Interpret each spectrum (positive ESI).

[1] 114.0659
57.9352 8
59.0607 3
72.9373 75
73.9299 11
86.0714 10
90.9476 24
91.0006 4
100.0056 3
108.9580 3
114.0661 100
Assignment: Composition C4H8N3O+; not identified further. Observed at 539 s.

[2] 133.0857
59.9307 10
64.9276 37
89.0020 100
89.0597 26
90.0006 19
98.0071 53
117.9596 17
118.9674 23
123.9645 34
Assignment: Composition C6H13O3+; not identified further. Some main peaks are unassigned, so the spectrum may be mixed. Observed at 560 s.

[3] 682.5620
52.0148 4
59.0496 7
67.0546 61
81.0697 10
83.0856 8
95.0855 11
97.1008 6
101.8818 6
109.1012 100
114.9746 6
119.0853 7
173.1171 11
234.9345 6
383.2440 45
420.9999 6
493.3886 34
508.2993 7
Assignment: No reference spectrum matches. Formula: undetermined. Small ions: 173.1171 C9H17O3+, 119.0853 C9H11+, 109.1012 C8H13+, 97.1008 C7H13+, 95.0855 C7H11+, 83.0856 C6H11+, 81.0697 C6H9+, 67.0546 C5H7+, 59.0496 C3H7O+. Observed at 572 s.

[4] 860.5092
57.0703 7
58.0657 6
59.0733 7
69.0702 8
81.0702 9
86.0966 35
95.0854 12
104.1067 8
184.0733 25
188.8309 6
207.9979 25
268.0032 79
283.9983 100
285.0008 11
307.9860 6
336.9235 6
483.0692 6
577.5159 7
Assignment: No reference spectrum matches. Formula: undetermined. Small ions: 104.1067 C5H14NO+, 95.0854 C7H11+, 86.0966 C5H12N+, 81.0702 C6H9+, 69.0702 C5H9+, 57.0703 C4H9+. Observed at 704 s.

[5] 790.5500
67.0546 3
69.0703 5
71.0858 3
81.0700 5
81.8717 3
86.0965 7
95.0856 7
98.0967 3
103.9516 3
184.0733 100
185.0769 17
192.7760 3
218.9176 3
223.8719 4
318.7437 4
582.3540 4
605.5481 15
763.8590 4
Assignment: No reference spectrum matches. Formula: undetermined. Small ions: 95.0856 C7H11+, 86.0965 C5H12N+. Observed at 711 s.

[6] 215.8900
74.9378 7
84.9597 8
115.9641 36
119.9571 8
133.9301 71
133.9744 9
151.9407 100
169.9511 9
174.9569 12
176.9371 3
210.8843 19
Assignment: Reads as inorganic or metal-containing ion. Observed at 712 s.

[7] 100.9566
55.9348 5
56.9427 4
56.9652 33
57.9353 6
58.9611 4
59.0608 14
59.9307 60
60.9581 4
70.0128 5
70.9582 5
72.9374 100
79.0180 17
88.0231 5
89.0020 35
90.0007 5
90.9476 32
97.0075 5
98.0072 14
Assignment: Reads as inorganic or metal-containing ion. Observed at 720 s.

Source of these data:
Organism: Mus musculus
Mass spectrometer: Q Exactive
Preparation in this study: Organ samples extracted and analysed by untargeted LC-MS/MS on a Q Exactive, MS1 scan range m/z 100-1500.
Sex: female
Material: heart
Study: ABX 3D Mouse Plates 22-28
